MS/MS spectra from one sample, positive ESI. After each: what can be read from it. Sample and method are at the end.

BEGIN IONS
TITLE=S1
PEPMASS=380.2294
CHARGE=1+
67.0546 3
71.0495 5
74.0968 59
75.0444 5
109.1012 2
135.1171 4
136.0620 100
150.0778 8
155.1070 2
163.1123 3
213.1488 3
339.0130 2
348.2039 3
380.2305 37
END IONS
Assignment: Tentative formulas, best first: C18H30N5O4+ (score 0.56, explains 92%). Top candidate: [M+H]+ of C18H29N5O4. Assuming C18H30N5O4+: assigned ions: 150.0778 C6H8N5+, 136.0620 C5H6N5+, 75.0444 C3H7O2+, 74.0968 C4H12N+, 71.0495 C4H7O+. tR 5.8 min.

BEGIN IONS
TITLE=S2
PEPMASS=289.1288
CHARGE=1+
55.0548 7 C4H7+
89.0599 100 C4H9O2+
91.0391 10 C3H7O3+
117.0548 6 C5H9O3+
121.0651 4 C8H9O+
135.0653 3
145.0497 52 C6H9O4+
147.1168 2
163.0604 2
175.1116 3
199.1113 2
211.1329 3
217.0706 3
217.1226 9
235.1328 5
253.1440 3
289.1285 37 C13H21O7+ precursor
END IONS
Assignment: Tentative composition C13H21O7+. A better scan would help confirm this. Estimated probability 0.70. tR 5.8 min.
Chance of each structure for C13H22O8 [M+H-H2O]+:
- 0.12 CC(O)C(=O)OC(C)C(=O)OC(C)C(=O)OC(C)C(C)O (in silico)
- 0.88 other

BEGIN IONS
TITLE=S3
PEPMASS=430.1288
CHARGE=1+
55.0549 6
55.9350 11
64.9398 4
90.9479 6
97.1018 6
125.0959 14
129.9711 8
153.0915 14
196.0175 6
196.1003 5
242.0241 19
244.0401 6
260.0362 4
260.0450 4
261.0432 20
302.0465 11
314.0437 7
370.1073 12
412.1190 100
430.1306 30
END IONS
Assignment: Tentative formulas, best first: C17H24N3O8S+ (score 0.46, explains 80%). Mass differences fit H2O to 412.1190, C2H4O2 to 370.1073. Low-mass fragments fit 153.0915 C9H13O2+, 97.1018 C7H13+. tR 5.8 min.

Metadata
Mass spectrometer: Q Exactive
Sample: extract: methanol-water 1:1; method: reverse phase C18, positive ESI, Q Exactive; material: Pickles
Project: Burger ingredients common human diet
Accession: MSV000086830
